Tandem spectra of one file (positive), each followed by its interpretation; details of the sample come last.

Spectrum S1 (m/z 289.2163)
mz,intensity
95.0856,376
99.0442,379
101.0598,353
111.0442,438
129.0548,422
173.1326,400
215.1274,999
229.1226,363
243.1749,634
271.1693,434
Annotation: Composition C19H29O2+; not identified further. Elutes at 9.5 min.
Fragment ions: 243.1749 C17H23O+ (C2H6O lost) | 173.1326 C13H17+ (C6H12O2 lost) | 111.0442 C6H7O2+ (C13H22 lost) | 101.0598 C5H9O2+ (C14H20 lost) | 99.0442 C5H7O2+ (C14H22 lost) | 95.0856 C7H11+ (C12H18O2 lost)

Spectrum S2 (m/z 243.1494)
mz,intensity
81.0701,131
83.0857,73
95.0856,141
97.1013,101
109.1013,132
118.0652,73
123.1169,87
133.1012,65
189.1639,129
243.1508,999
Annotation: Best ion formula, uncertain: C15H19N2O+. Elutes at 9.7 min.
Fragment ions: 243.1508 C15H19N2O+ (precursor) | 133.1012 C10H13+ (C5H6N2O lost) | 123.1169 C9H15+ (C6H4N2O lost) | 118.0652 C8H8N+ (C7H11NO lost) | 109.1013 C8H13+ (C7H6N2O lost) | 97.1013 C7H13+ (C8H6N2O lost) | 95.0856 C7H11+ (C8H8N2O lost) | 83.0857 C6H11+ (C9H8N2O lost) | 81.0701 C6H9+ (C9H10N2O lost)

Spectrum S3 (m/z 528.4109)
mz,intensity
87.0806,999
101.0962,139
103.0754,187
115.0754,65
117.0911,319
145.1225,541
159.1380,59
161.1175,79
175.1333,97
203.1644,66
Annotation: [M+NH4]+ of C26H54O9; a weak lead is CCOCC(C)OCC(C)OCC(C)OCC(C)OCC(C)OCC(C)OCC(C)OCC(C)O or something close to it. Class: Organooxygen compounds. Elutes at 9.7 min.
Fragment ions: 203.1644 C11H23O3+ | 175.1333 C9H19O3+ | 161.1175 C8H17O3+ | 159.1380 C9H19O2+ | 145.1225 C8H17O2+ | 117.0911 C6H13O2+ | 115.0754 C6H11O2+ | 103.0754 C5H11O2+ | 101.0962 C6H13O+ | 87.0806 C5H11O+
Candidates for C26H54O9 [M+NH4]+, with the chance of each: 34% CCOCC(C)OCC(C)OCC(C)OCC(C)OCC(C)OCC(C)OCC(C)OCC(C)O | 11% CCOC(C)COC(C)COC(C)COC(C)COC(C)COC(C)COC(C)COC(C)CO | 4% CCC(C)C(O)OCCCOCCCOCCCOCCCOCCCOCCCOCCCO | 51% not listed

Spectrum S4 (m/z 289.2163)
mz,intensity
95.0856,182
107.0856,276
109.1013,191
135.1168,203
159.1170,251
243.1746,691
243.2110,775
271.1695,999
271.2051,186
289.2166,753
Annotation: Composition C19H29O2+; not identified further. Elutes at 10.1 min.
Fragment ions: 289.2166 C19H29O2+ (precursor) | 271.2051 C19H27O+ (H2O lost) | 243.2110 C18H27+ (CH2O2 lost) | 243.1746 C17H23O+ (C2H6O lost) | 159.1170 C12H15+ (C7H14O2 lost) | 135.1168 C10H15+ (C9H14O2 lost) | 109.1013 C8H13+ (C11H16O2 lost) | 107.0856 C8H11+ (C11H18O2 lost) | 95.0856 C7H11+ (C12H18O2 lost)

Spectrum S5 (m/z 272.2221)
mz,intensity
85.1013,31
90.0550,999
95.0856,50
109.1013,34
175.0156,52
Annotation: [M+H]+ of C15H29NO3; probably 2-(dodecanoylamino)propanoic acid, CCCCCCCCCCCC(=O)NC(C)C(=O)O or a near isomer. Class: Carboxylic acids and derivatives. Elutes at 10.2 min.
Fragment ions: 95.0856 C7H11+ (C8H19NO3 lost) | 90.0550 C3H8NO2+ (C12H22O lost)
Candidates for C15H29NO3 [M+H]+, with the chance of each: 41% 2-(dodecanoylamino)propanoic acid, CCCCCCCCCCCC(=O)NC(C)C(=O)O | 17% N-Dodecanoyl-N-methylglycine, CCCCCCCCCCCC(=O)N(C)CC(=O)O | 42% not listed

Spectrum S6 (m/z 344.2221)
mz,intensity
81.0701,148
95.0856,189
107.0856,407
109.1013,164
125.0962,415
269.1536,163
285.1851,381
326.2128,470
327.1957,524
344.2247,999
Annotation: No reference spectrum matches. Formula: undetermined. Precursor loses NH3 to 327.1957, H2O to 326.2128. Small ions: 125.0962 C8H13O+, 109.1013 C8H13+, 107.0856 C8H11+, 95.0856 C7H11+, 81.0701 C6H9+. Elutes at 10.3 min.

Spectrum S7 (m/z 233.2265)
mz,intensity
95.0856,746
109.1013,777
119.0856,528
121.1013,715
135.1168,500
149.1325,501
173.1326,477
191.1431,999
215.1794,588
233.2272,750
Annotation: Best ion formula, uncertain: C17H29+. Elutes at 10.6 min.
Fragment ions: 233.2272 C17H29+ (precursor) | 149.1325 C11H17+ (C6H12 lost) | 135.1168 C10H15+ (C7H14 lost) | 119.0856 C9H11+ (C8H18 lost) | 109.1013 C8H13+ (C9H16 lost) | 95.0856 C7H11+ (C10H18 lost)

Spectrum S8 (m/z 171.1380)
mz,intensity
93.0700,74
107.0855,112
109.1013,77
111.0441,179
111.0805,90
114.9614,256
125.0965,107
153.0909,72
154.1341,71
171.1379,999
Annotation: Likely formula C10H18O2 ([M+H]+, ion C10H19O2+). Elutes at 11.2 min.
Fragment ions: 171.1379 C10H19O2+ (precursor) | 125.0965 C8H13O+ (C2H6O lost) | 111.0805 C7H11O+ (C3H8O lost) | 109.1013 C8H13+ (C2H6O2 lost) | 107.0855 C8H11+ (C2H8O2 lost) | 93.0700 C7H9+ (C3H10O2 lost)

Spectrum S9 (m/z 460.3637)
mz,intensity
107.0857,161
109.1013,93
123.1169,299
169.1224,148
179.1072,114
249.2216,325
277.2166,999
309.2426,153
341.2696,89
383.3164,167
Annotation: Best ion formula, uncertain: C25H50NO6+. This ion alone may not settle the call. Elutes at 11.6 min.
Fragment ions: 383.3164 C23H43O4+ (C2H7NO2 lost) | 341.2696 C20H37O4+ (C5H13NO2 lost) | 249.2216 C17H29O+ | 179.1072 C11H15O2+ | 169.1224 C10H17O2+ | 123.1169 C9H15+ | 109.1013 C8H13+ | 107.0857 C8H11+

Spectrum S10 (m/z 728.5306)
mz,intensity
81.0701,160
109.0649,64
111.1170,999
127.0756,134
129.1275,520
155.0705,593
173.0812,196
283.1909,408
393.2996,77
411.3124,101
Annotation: Best ion formula, uncertain: C40H74NO10+. Elutes at 11.9 min.
Fragment ions: 393.2996 C24H41O4+ | 283.1909 C16H27O4+ | 173.0812 C8H13O4+ | 155.0705 C8H11O3+ | 129.1275 C8H17O+ | 127.0756 C7H11O2+ | 111.1170 C8H15+ | 109.0649 C7H9O+ | 81.0701 C6H9+

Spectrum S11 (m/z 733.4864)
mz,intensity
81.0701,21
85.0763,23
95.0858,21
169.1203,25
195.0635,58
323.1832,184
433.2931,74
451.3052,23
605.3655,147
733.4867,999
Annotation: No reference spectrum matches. Formula: undetermined. Small ions: 95.0858 C7H11+, 85.0763 C4H9N2+, 81.0701 C6H9+. Elutes at 12.0 min.

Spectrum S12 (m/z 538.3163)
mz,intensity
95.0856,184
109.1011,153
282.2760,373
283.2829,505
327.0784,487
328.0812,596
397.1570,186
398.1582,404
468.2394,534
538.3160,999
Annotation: Best ion formula, uncertain: C33H46O4P+. What was isolated is the M+1 isotope of that ion. Elutes at 12.5 min.

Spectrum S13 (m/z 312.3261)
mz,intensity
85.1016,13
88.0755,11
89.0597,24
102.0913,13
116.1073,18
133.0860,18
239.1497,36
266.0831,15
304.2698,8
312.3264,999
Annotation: Likely formula C20H41NO ([M+H]+, ion C20H42NO+). Elutes at 12.8 min.

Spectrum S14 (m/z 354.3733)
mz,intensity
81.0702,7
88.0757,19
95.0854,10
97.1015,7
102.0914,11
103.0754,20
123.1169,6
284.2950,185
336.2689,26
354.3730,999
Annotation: Likely formula C23H47NO ([M+H]+, ion C23H48NO+). Elutes at 12.9 min.
Fragment ions: 354.3730 C23H48NO+ (precursor) | 284.2950 C18H38NO+ (C5H10 lost) | 102.0914 C5H12NO+ | 95.0854 C7H11+ | 88.0757 C4H10NO+
Candidates for C23H47NO [M+H]+, with the chance of each: 6% CCCCCCCCCCCCCCCCCC(=O)NCC(C)CC (in silico) | 3% amylamine-C18:0, CCCCCCCCCCCCCCCCCC(=O)NCCCCC | 3% N-(3-methylbutyl)octadecanamide, CCCCCCCCCCCCCCCCCC(=O)NCCC(C)C | 88% not listed

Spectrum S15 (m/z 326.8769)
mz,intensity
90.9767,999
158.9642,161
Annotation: Likely salt cluster ion: C2H6O6Cl2Na4K+. Elutes at 13.0 min.

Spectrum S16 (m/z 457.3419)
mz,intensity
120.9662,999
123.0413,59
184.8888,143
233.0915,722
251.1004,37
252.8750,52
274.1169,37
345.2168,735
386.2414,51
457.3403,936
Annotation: [M+Na]+ of C24H51O4P, probably Tris(2-ethylhexyl)phosphate, CCCCC(CC)COP(=O)(OCC(CC)CCCC)OCC(CC)CCCC. Class: Organic phosphoric acids and derivatives. Elutes at 13.1 min.
Fragment ions: 457.3403 C24H51NaO4P+ (precursor) | 345.2168 C16H35NaO4P+ (C8H16 lost) | 233.0915 C8H19NaO4P+
Candidates for C24H51O4P [M+Na]+, with the chance of each: 84% Tris(2-ethylhexyl)phosphate, CCCCC(CC)COP(=O)(OCC(CC)CCCC)OCC(CC)CCCC | 5% trioctyl phosphate, CCCCCCCCOP(=O)(OCCCCCCCC)OCCCCCCCC | 11% not listed

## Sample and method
Source given for the study: environmental samples
Acquired on: Q Exactive
Study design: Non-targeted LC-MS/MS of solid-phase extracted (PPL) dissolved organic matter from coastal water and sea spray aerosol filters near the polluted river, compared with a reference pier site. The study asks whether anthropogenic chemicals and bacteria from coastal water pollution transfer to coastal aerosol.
Run details: material: aerosol filter extract
Dataset: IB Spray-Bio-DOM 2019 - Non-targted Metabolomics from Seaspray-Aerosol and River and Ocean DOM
